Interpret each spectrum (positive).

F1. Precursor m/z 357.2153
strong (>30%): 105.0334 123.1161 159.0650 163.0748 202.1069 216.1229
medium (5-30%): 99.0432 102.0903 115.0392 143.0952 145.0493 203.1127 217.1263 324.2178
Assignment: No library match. No formula scored well. RT 3.5 min.

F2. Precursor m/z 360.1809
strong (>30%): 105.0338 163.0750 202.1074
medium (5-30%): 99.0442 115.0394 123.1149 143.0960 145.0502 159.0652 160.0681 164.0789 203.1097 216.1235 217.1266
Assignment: Composition C20H26NO5+; not identified further. A better scan would help confirm this. RT 3.5 min.
Peak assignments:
m/z 216.1235 C10H18NO4+
m/z 202.1074 C9H16NO4+
m/z 163.0750 C10H11O2+
m/z 159.0652 C7H11O4+
m/z 145.0502 C6H9O4+
m/z 115.0394 C5H7O3+
m/z 105.0338 C7H5O+
m/z 99.0442 C5H7O2+

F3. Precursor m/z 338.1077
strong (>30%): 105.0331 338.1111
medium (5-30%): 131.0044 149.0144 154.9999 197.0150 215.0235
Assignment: Ion formula probably C18H18NaO5+. The selected precursor is its M+1 isotope peak. RT 3.6 min.

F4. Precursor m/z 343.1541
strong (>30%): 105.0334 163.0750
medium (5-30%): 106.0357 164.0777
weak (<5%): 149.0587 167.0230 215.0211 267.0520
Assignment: Tentatively Di(propylene glycol) dibenzoate, CC(COCC(C)OC(=O)c1ccccc1)OC(=O)c1ccccc1 (C20H22O5, [M+H]+). Class: Benzene and substituted derivatives. RT 3.8 min.
Chance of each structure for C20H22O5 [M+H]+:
Di(propylene glycol) dibenzoate, CC(COCC(C)OC(=O)c1ccccc1)OC(=O)c1ccccc1: 0.61
2-(2-benzoyloxypropoxy)propyl benzoate, CC(COC(=O)c1ccccc1)OCC(C)OC(=O)c1ccccc1: 0.11
3-(3-benzoyloxypropoxy)propyl benzoate, O=C(OCCCOCCCOC(=O)c1ccccc1)c1ccccc1: 0.10
2-(1-benzoyloxypropan-2-yloxy)propyl benzoate, CC(COC(=O)c1ccccc1)OC(C)COC(=O)c1ccccc1: 0.09
not listed: 0.09
Peak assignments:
m/z 163.0750 C10H11O2+
m/z 105.0334 C7H5O+

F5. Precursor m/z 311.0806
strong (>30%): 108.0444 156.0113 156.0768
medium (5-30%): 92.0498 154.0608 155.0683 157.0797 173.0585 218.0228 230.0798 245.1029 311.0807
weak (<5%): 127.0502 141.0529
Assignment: [M+H]+ of C12H14N4O4S, probably Sulfadimethoxine, COc1cc(NS(=O)(=O)c2ccc(N)cc2)nc(OC)n1. Class: Benzene and substituted derivatives. RT 3.9 min.
Chance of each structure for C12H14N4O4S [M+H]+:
Sulfadimethoxine, COc1cc(NS(=O)(=O)c2ccc(N)cc2)nc(OC)n1: 0.79
sulphamoprine, COc1cc(OC)nc(NS(=O)(=O)c2ccc(N)cc2)n1: 0.09
Sulfadoxine, COc1ncnc(NS(=O)(=O)c2ccc(N)cc2)c1OC: 0.05
not listed: 0.07
Peak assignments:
m/z 311.0807 C12H15N4O4S+ precursor
m/z 245.1029 C12H13N4O2+ loss of H2O2S
m/z 218.0228 C6H8N3O4S+ from *S(=O)(=O)Nc1cc(OC)nc(OC)n1
m/z 156.0768 C6H10N3O2+ from *Nc1cc(OC)nc(OC)n1
m/z 156.0113 C6H6NO2S+ from *S(=O)(=O)c1ccc(N)cc1
m/z 154.0608 C6H8N3O2+ from *Nc1cc(OC)nc(OC)n1
m/z 108.0444 C6H6NO+
m/z 92.0498 C6H6N+ from *c1ccc(N)cc1

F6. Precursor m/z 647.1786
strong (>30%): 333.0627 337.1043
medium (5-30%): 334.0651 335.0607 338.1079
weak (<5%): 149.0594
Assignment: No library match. Tentative formulas, best first: C27H35O18+ (100% of fragment height); C34H31O13+ (100% of fragment height). RT 3.9 min.

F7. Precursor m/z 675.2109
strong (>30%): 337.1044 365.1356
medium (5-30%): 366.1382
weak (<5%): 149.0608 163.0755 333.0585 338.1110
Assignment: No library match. Tentative formulas, best first: C29H39O18+ (100% of fragment height); C36H35O13+ (100% of fragment height). RT 3.9 min.

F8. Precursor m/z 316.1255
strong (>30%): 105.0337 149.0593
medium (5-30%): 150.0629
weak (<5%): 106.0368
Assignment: [M+H]+ of C18H18O5, probably Diethylene glycol dibenzoate, O=C(OCCOCCOC(=O)c1ccccc1)c1ccccc1. The selected precursor is its M+1 isotope peak. RT 3.9 min.

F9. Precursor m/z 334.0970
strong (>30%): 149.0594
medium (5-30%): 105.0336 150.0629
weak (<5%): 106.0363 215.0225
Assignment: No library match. No formula scored well. RT 4.1 min.

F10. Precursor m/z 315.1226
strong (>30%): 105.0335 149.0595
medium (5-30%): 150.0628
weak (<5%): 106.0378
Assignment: Tentatively Diethylene glycol dibenzoate, O=C(OCCOCCOC(=O)c1ccccc1)c1ccccc1 (C18H18O5, [M+H]+). RT 4.4 min.
Chance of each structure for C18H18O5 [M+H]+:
Diethylene glycol dibenzoate, O=C(OCCOCCOC(=O)c1ccccc1)c1ccccc1: 0.56
not listed: 0.44
Peak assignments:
m/z 149.0595 C9H9O2+
m/z 105.0335 C7H5O+

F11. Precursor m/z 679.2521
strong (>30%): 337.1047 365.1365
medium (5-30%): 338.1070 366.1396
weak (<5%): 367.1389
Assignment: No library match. Tentative formulas, best first: C40H39O10+ (100% of fragment height). RT 4.4 min.

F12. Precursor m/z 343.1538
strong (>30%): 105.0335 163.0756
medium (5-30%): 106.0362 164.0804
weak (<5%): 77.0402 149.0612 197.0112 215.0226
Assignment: Tentatively Di(propylene glycol) dibenzoate, CC(COCC(C)OC(=O)c1ccccc1)OC(=O)c1ccccc1 (C20H22O5, [M+H]+). Class: Benzene and substituted derivatives. RT 4.4 min.
Chance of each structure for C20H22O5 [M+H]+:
Di(propylene glycol) dibenzoate, CC(COCC(C)OC(=O)c1ccccc1)OC(=O)c1ccccc1: 0.61
2-(2-benzoyloxypropoxy)propyl benzoate, CC(COC(=O)c1ccccc1)OCC(C)OC(=O)c1ccccc1: 0.11
3-(3-benzoyloxypropoxy)propyl benzoate, O=C(OCCCOCCCOC(=O)c1ccccc1)c1ccccc1: 0.10
2-(1-benzoyloxypropan-2-yloxy)propyl benzoate, CC(COC(=O)c1ccccc1)OC(C)COC(=O)c1ccccc1: 0.09
not listed: 0.09
Peak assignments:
m/z 163.0756 C10H11O2+
m/z 105.0335 C7H5O+

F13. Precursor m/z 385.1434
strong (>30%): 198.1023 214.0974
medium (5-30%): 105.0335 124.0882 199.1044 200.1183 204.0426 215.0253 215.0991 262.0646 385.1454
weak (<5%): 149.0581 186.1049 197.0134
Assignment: C18H21N6O2S+; most likely C18H20N6O2S as [M+H]+. No structure assigned. RT 4.4 min.

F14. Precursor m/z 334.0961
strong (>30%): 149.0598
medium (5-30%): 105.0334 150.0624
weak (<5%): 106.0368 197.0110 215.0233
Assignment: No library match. No formula scored well. RT 4.7 min.

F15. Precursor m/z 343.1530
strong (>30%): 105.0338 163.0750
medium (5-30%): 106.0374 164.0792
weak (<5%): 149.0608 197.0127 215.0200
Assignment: Tentatively Di(propylene glycol) dibenzoate, CC(COCC(C)OC(=O)c1ccccc1)OC(=O)c1ccccc1 (C20H22O5, [M+H]+). Class: Benzene and substituted derivatives. RT 4.9 min.
Chance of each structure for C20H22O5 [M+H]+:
Di(propylene glycol) dibenzoate, CC(COCC(C)OC(=O)c1ccccc1)OC(=O)c1ccccc1: 0.61
2-(2-benzoyloxypropoxy)propyl benzoate, CC(COC(=O)c1ccccc1)OCC(C)OC(=O)c1ccccc1: 0.11
3-(3-benzoyloxypropoxy)propyl benzoate, O=C(OCCCOCCCOC(=O)c1ccccc1)c1ccccc1: 0.10
2-(1-benzoyloxypropan-2-yloxy)propyl benzoate, CC(COC(=O)c1ccccc1)OC(C)COC(=O)c1ccccc1: 0.09
not listed: 0.09
Peak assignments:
m/z 163.0750 C10H11O2+
m/z 149.0608 C9H9O2+
m/z 105.0338 C7H5O+

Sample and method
Acquired on: maXis
Study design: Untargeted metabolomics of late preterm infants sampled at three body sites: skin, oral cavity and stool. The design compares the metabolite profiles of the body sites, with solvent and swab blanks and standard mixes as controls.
Method: C18 RP-UPLC maXis Impact positive mode
Run type: blank
Repository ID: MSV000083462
